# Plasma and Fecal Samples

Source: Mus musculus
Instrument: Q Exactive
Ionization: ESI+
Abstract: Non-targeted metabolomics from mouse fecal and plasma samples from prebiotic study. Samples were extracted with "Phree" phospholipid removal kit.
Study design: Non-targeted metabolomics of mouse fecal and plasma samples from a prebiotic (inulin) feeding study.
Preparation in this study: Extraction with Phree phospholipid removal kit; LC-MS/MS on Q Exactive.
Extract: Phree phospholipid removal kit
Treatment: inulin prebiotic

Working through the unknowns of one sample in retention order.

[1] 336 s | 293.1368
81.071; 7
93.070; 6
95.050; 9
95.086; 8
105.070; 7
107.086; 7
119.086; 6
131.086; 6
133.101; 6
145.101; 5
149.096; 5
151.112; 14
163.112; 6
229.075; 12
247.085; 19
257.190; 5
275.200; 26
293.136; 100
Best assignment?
Small ions: 163.112 C11H15O+, 151.112 C10H15O+, 149.096 C10H13O+, 145.101 C11H13+, 133.101 C10H13+, 131.086 C10H11+, 119.086 C9H11+, 107.086 C8H11+, 105.070 C8H9+, 95.086 C7H11+, 95.050 C6H7O+, 93.070 C7H9+, 81.071 C6H9+.

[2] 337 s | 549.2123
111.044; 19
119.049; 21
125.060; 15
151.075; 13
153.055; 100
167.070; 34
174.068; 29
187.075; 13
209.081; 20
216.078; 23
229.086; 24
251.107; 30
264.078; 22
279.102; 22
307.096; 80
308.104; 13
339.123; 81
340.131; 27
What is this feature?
Tentative composition C31H33O9+. Confidence 0.74.
Assigned peaks: 340.131: C20H20O5+•; 339.123: C20H19O5+; 308.104: C19H16O4+•; 307.096: C19H15O4+; 279.102: C18H15O3+; 264.078: C17H12O3+•; 251.107: C17H15O2+; 229.086: C14H13O3+; 216.078: C13H12O3+•; 209.081: C11H13O4+; 187.075: C12H11O2+; 174.068: C11H10O2+•; 167.070: C9H11O3+; 153.055: C8H9O3+; 151.075: C9H11O2+; 125.060: C7H9O2+; 119.049: C8H7O+; 111.044: C6H7O2+

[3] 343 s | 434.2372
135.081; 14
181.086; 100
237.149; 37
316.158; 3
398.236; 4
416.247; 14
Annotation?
C20H36NO9+; most likely C20H32O9 as [M+NH4]+. No structure assigned. Confidence 0.71.
Assigned peaks: 237.149: C14H21O3+; 181.086: C10H13O3+; 135.081: C9H11O+

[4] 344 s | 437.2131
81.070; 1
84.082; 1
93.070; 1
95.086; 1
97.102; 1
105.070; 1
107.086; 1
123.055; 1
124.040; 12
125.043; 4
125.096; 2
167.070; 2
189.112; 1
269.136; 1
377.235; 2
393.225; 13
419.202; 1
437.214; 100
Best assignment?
Small ions: 125.096 C8H13O+, 124.040 C6H6NO2+, 123.055 C6H7N2O+, 107.086 C8H11+, 105.070 C8H9+, 97.102 C7H13+, 95.086 C7H11+, 93.070 C7H9+, 84.082 C5H10N+, 81.070 C6H9+.

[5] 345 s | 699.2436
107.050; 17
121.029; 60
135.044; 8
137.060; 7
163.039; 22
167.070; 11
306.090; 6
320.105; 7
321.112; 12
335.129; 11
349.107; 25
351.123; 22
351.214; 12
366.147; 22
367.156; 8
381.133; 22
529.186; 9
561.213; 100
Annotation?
Ranked ion formulas (unconfirmed): C25H44N2NaO19+ (100% of fragment height). If right, neutral C25H44N2O19, [M+Na]+. If C25H44N2NaO19+: fragment formulas: 561.213 C18H38N2NaO16+, 529.186 C17H34N2NaO15+, 381.133 C22H21O6+, 367.156 C22H23O5+, 351.123 C21H19O5+, 349.107 C21H17O5+, 335.129 C21H19O4+, 167.070 C9H11O3+, 163.039 C9H7O3+, 137.060 C8H9O2+, 135.044 C8H7O2+, 121.029 C7H5O2+, 107.050 C7H7O+.

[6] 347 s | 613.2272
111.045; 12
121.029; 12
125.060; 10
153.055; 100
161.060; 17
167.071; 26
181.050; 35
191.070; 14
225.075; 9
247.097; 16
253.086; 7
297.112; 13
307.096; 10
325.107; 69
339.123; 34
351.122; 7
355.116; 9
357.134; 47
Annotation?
C32H37O12+; most likely C32H36O12 as [M+H]+. No structure assigned. Confidence 0.80.
Ranked candidates for C32H36O12 [M+H]+: 15% COc1cc(C(=O)C(CO)Oc2c(OC)cc(C3Oc4c(OC)cc(C=CCO)cc4C3CO)cc2OC)cc(OC)c1O (in silico); 85% other
Assigned peaks: 357.134: C20H21O6+; 351.122: C21H19O5+; 339.123: C20H19O5+; 325.107: C19H17O5+; 307.096: C19H15O4+; 297.112: C18H17O4+; 253.086: C16H13O3+; 247.097: C14H15O4+; 191.070: C11H11O3+; 181.050: C9H9O4+; 167.071: C9H11O3+; 161.060: C10H9O2+; 153.055: C8H9O3+; 125.060: C7H9O2+; 121.029: C7H5O2+; 111.045: C6H7O2+

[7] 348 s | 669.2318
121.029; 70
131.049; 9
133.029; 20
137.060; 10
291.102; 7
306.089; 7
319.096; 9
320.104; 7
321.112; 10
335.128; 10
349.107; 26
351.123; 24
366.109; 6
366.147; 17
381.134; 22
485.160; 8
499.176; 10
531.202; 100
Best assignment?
Ranked ion formulas (unconfirmed): C38H37O11+ (97% of fragment height); C31H42O14P+ (100% of fragment height); C36H38NaO11+ (100% of fragment height).

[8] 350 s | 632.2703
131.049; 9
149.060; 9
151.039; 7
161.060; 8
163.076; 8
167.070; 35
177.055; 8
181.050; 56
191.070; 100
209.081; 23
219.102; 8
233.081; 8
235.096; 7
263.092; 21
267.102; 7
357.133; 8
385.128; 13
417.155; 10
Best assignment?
Tentatively buddlenol C, COc1cc(C(O)C(CO)Oc2c(OC)cc(C3OCC4C(c5cc(OC)c(O)c(OC)c5)OCC34)cc2OC)ccc1O or a related isomer (C32H38O12, [M+NH4]+). Class: Furanoid lignans. Confidence 0.52.
Assigned peaks: 417.155: C22H25O8+; 385.128: C21H21O7+; 357.133: C20H21O6+; 267.102: C17H15O3+; 263.092: C14H15O5+; 235.096: C13H15O4+; 233.081: C13H13O4+; 219.102: C13H15O3+; 209.081: C11H13O4+; 191.070: C11H11O3+; 181.050: C9H9O4+; 177.055: C10H9O3+; 167.070: C9H11O3+; 163.076: C10H11O2+; 161.060: C10H9O2+; 151.039: C8H7O3+; 149.060: C9H9O2+; 131.049: C9H7O+

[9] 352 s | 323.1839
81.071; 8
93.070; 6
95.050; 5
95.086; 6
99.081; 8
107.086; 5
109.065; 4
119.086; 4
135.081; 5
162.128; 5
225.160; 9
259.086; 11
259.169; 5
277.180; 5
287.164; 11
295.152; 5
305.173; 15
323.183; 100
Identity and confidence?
Neutral losses: H2O to 305.173, 2 H2O to 287.164, CH2O2 to 277.180, CH2O2 + H2O to 259.169. Small ions: 162.128 C11H16N+, 135.081 C9H11O+, 119.086 C9H11+, 109.065 C7H9O+, 107.086 C8H11+, 99.081 C6H11O+, 95.086 C7H11+, 95.050 C6H7O+, 93.070 C7H9+, 81.071 C6H9+.

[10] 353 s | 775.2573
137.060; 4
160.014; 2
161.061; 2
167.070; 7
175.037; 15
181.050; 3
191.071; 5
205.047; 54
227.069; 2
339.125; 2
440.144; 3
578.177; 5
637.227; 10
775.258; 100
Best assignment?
Likely COc1cc(C(O)C(CO)Oc2c(OC)cc(C3OCC(C(O)c4cc(OC)c(O)c(OC)c4)C3COC(=O)c3ccc(O)cc3)cc2OC)ccc1O (C39H44O15, [M+Na]+). Confidence 0.73.
Ranked candidates for C39H44O15 [M+Na]+: 73% COc1cc(C(O)C(CO)Oc2c(OC)cc(C3OCC(C(O)c4cc(OC)c(O)c(OC)c4)C3COC(=O)c3ccc(O)cc3)cc2OC)ccc1O; 27% other
Assigned peaks: 775.258: C39H44NaO15+ precursor; 637.227: C32H38NaO12+; 205.047: C9H10NaO4+; 191.071: C11H11O3+; 181.050: C9H9O4+; 175.037: C8H8NaO3+; 167.070: C9H11O3+; 137.060: C8H9O2+

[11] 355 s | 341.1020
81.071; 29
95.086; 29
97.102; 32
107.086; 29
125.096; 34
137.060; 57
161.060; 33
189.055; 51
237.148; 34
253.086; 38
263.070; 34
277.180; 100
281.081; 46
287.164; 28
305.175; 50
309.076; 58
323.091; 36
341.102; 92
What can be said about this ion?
Composition C19H17O6+; not identified further. Confidence 0.98.
Assigned peaks: 341.102: C19H17O6+ precursor; 323.091: C19H15O5+; 309.076: C18H13O5+; 281.081: C17H13O4+; 263.070: C17H11O3+; 253.086: C16H13O3+; 189.055: C11H9O3+; 161.060: C10H9O2+; 137.060: C8H9O2+; 107.086: C8H11+; 95.086: C7H11+; 81.071: C6H9+

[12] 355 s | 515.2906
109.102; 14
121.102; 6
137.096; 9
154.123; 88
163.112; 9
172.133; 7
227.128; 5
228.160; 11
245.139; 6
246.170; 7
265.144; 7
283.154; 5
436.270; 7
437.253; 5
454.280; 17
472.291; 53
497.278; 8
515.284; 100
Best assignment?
Small ions: 163.112 C11H15O+, 154.123 C9H16NO+, 137.096 C9H13O+, 121.102 C9H13+, 109.102 C8H13+.

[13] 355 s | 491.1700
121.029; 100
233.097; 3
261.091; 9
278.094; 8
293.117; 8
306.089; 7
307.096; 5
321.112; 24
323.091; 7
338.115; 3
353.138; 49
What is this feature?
Ranked ion formulas (unconfirmed): C28H27O8+ (100% of fragment height). If C28H27O8+: fragments: 353.138 C21H21O5+, 323.091 C19H15O5+, 321.112 C20H17O4+, 307.096 C19H15O4+, 293.117 C19H17O3+, 261.091 C18H13O2+, 121.029 C7H5O2+.

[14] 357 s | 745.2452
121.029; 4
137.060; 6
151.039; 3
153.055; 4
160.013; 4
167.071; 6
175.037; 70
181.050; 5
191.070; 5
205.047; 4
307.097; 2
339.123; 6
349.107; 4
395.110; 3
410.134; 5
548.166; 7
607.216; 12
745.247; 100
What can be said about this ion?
C38H42NaO14+; most likely C38H42O14 as [M+Na]+. No structure assigned. Another ion of the same compound would help confirm this. Confidence 0.88.
Assigned peaks: 745.247: C38H42NaO14+ precursor; 607.216: C31H36NaO11+; 349.107: C21H17O5+; 339.123: C20H19O5+; 205.047: C9H10NaO4+; 191.070: C11H11O3+; 181.050: C9H9O4+; 175.037: C8H8NaO3+; 167.071: C9H11O3+; 153.055: C8H9O3+; 137.060: C8H9O2+; 121.029: C7H5O2+

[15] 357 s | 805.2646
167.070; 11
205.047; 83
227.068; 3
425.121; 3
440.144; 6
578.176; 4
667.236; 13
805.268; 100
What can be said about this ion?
C40H46NaO16+; most likely C40H46O16 as [M+Na]+. No structure assigned. Another ion of the same compound would help confirm this. Confidence 0.78.
Assigned peaks: 805.268: C40H46NaO16+ precursor; 667.236: C33H40NaO13+; 425.121: C21H22NaO8+; 205.047: C9H10NaO4+; 167.070: C9H11O3+

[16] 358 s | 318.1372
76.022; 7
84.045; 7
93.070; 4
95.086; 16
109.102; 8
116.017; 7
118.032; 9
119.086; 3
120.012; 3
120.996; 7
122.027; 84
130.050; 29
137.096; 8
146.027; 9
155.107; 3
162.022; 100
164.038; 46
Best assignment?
Tentative composition C14H24NO5S+. Confidence 0.53.
Assigned peaks: 164.038: C5H10NO3S+; 162.022: C5H8NO3S+; 146.027: C5H8NO2S+; 137.096: C9H13O+; 130.050: C5H8NO3+; 122.027: C3H8NO2S+; 120.996: C3H5O3S+; 118.032: C4H8NOS+; 116.017: C4H6NOS+; 109.102: C8H13+; 95.086: C7H11+; 84.045: C4H6NO+; 76.022: C2H6NS+

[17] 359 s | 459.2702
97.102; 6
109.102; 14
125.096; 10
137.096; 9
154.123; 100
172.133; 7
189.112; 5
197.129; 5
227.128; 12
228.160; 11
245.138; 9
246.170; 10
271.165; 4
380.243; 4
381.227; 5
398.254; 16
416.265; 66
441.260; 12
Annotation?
C22H39N2O8+; most likely C22H38N2O8 as [M+H]+. No structure assigned. Confidence 0.90.
Assigned peaks: 441.260: C22H37N2O7+; 416.265: C21H38NO7+; 398.254: C21H36NO6+; 381.227: C21H33O6+; 380.243: C21H34NO5+; 246.170: C12H24NO4+; 245.138: C12H21O5+; 228.160: C12H22NO3+; 227.128: C12H19O4+; 197.129: C10H17N2O2+; 189.112: C9H17O4+; 172.133: C9H18NO2+; 154.123: C9H16NO+; 137.096: C9H13O+; 125.096: C8H13O+; 109.102: C8H13+; 97.102: C7H13+

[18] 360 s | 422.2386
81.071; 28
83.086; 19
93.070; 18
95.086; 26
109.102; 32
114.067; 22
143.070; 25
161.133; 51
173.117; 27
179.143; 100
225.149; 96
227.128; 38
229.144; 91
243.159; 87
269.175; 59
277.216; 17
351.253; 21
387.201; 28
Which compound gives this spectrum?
C19H36NO9+; most likely C19H32O9 as [M+NH4]+. No structure assigned. Confidence 0.72.
Assigned peaks: 387.201: C19H31O8+; 277.216: C18H29O2+; 269.175: C15H25O4+; 243.159: C13H23O4+; 229.144: C12H21O4+; 227.128: C12H19O4+; 225.149: C13H21O3+; 179.143: C12H19O+; 173.117: C9H17O3+; 161.133: C12H17+; 143.070: C7H11O3+; 109.102: C8H13+; 95.086: C7H11+; 93.070: C7H9+; 83.086: C6H11+; 81.071: C6H9+

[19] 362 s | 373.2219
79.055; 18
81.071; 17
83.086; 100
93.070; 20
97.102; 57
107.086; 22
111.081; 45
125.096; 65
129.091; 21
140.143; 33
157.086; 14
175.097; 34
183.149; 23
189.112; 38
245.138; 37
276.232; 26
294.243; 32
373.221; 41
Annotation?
Small ions: 157.086 C8H13O3+, 140.143 C9H18N+, 129.091 C7H13O2+, 125.096 C8H13O+, 111.081 C7H11O+, 107.086 C8H11+, 97.102 C7H13+, 93.070 C7H9+, 83.086 C6H11+, 81.071 C6H9+, 79.055 C6H7+.

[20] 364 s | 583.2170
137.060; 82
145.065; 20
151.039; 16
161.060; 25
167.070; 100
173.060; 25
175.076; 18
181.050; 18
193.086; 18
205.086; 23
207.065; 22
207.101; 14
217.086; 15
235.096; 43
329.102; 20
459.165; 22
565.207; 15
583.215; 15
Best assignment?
C31H35O11+; most likely C31H34O11 as [M+H]+. No structure assigned. Confidence 0.86.
Assigned peaks: 583.215: C31H35O11+ precursor; 565.207: C31H33O10+; 459.165: C24H27O9+; 329.102: C18H17O6+; 235.096: C13H15O4+; 217.086: C13H13O3+; 207.101: C12H15O3+; 207.065: C11H11O4+; 205.086: C12H13O3+; 193.086: C11H13O3+; 181.050: C9H9O4+; 175.076: C11H11O2+; 173.060: C11H9O2+; 167.070: C9H11O3+; 161.060: C10H9O2+; 151.039: C8H7O3+; 145.065: C10H9O+; 137.060: C8H9O2+

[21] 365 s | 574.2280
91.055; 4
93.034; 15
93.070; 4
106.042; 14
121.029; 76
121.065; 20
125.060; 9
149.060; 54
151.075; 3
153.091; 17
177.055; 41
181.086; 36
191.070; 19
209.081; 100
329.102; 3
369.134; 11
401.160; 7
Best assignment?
Tentative composition C29H36NO11+. Confidence 0.87.
Assigned peaks: 401.160: C22H25O7+; 369.134: C21H21O6+; 209.081: C11H13O4+; 191.070: C11H11O3+; 181.086: C10H13O3+; 177.055: C10H9O3+; 153.091: C9H13O2+; 149.060: C9H9O2+; 125.060: C7H9O2+; 121.065: C8H9O+; 121.029: C7H5O2+; 106.042: C7H6O+•; 93.034: C6H5O+; 91.055: C7H7+

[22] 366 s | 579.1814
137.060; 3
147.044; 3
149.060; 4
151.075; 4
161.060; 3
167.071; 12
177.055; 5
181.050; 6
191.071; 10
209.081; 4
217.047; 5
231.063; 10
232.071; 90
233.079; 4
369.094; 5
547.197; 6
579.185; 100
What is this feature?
Tentative composition C29H32NaO11+. Another ion of the same compound would help confirm this. Confidence 0.75.
Assigned peaks: 579.185: C29H32NaO11+ precursor; 233.079: C11H14NaO4+; 232.071: C11H13NaO4+•; 231.063: C11H12NaO4+; 217.047: C10H10NaO4+; 209.081: C11H13O4+; 191.071: C11H11O3+; 181.050: C9H9O4+; 177.055: C10H9O3+; 167.071: C9H11O3+; 151.075: C9H11O2+; 149.060: C9H9O2+

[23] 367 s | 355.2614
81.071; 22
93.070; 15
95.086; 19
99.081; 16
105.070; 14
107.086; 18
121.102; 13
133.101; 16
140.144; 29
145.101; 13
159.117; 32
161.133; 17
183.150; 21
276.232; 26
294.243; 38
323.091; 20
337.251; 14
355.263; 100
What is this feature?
Composition C24H35O2+; not identified further. Class: Steroids and steroid derivatives. Confidence 1.00.
Assigned peaks: 355.263: C24H35O2+ precursor; 161.133: C12H17+; 159.117: C12H15+; 145.101: C11H13+; 133.101: C10H13+; 121.102: C9H13+; 107.086: C8H11+; 105.070: C8H9+; 99.081: C6H11O+; 95.086: C7H11+; 93.070: C7H9+; 81.071: C6H9+

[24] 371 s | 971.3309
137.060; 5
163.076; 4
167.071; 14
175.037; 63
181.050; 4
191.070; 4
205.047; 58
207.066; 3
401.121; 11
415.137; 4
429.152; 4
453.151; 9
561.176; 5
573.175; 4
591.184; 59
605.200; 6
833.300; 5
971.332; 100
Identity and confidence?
C49H56NaO19+; most likely C49H56O19 as [M+Na]+. No structure assigned. Class: Furanoid lignans. Confidence 0.81.
Ranked candidates for C49H56O19 [M+Na]+: 17% COc1cc(C(O)C(CO)Oc2ccc(C(O)C(CO)Oc3c(OC)cc(C4OCC(C(O)c5cc(OC)c(O)c(OC)c5)C4COC(=O)c4ccc(O)cc4)cc3OC)cc2OC)ccc1O (in silico); 83% other
Assigned peaks: 971.332: C49H56NaO19+ precursor; 833.300: C42H50NaO16+; 605.200: C31H34NaO11+; 591.184: C30H32NaO11+; 453.151: C23H26NaO8+; 429.152: C21H26NaO8+; 415.137: C20H24NaO8+; 401.121: C19H22NaO8+; 207.066: C11H11O4+; 205.047: C9H10NaO4+; 191.070: C11H11O3+; 181.050: C9H9O4+; 175.037: C8H8NaO3+; 167.071: C9H11O3+; 163.076: C10H11O2+; 137.060: C8H9O2+

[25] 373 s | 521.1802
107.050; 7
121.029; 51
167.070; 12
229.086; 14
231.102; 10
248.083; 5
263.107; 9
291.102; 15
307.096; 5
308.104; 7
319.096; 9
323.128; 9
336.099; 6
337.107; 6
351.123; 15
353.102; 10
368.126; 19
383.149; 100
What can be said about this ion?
C29H29O9+; most likely C29H28O9 as [M+H]+. No structure assigned. Confidence 0.71.
Assigned peaks: 383.149: C22H23O6+; 368.126: C21H20O6+•; 353.102: C20H17O6+; 351.123: C21H19O5+; 337.107: C20H17O5+; 323.128: C20H19O4+; 319.096: C20H15O4+; 307.096: C19H15O4+; 291.102: C19H15O3+; 263.107: C18H15O2+; 231.102: C14H15O3+; 229.086: C14H13O3+; 167.070: C9H11O3+; 121.029: C7H5O2+; 107.050: C7H7O+
